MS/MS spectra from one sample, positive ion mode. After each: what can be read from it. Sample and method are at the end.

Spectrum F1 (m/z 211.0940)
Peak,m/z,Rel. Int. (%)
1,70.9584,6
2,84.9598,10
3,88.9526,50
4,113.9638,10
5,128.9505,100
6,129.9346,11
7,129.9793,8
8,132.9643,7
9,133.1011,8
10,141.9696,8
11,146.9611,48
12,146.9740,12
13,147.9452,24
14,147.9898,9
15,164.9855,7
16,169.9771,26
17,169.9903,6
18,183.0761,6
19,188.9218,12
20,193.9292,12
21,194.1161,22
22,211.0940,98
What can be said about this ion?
Likely inorganic or metal-containing ion. A better scan would help confirm this. Retention time: 2.7 min.

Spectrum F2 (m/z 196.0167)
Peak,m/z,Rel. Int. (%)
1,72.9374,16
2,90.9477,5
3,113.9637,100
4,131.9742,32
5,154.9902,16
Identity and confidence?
Likely inorganic or metal-containing ion. Retention time: 2.7 min.

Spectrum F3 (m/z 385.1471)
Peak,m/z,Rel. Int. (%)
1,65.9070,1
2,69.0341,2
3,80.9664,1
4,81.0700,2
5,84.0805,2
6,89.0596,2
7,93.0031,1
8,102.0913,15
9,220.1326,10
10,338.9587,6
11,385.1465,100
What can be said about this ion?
Low-mass fragments fit 102.0913 C5H12NO+, 89.0596 C4H9O2+, 84.0805 C5H10N+, 81.0700 C6H9+, 69.0341 C4H5O+. Retention time: 2.7 min.

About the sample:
Organism or sample type: Mus musculus
Instrument: Q Exactive
Sample metadata: strain: C57BL/6N; method: C18 reverse phase, positive mode, Q Exactive; treatment: control (no sleep deprivation); extract: methanol-water (4:1); material: serum; health: healthy
Title: ONR Primary - plasma
Keywords: sleep, GNPS, plasma, metabolomics
Accession: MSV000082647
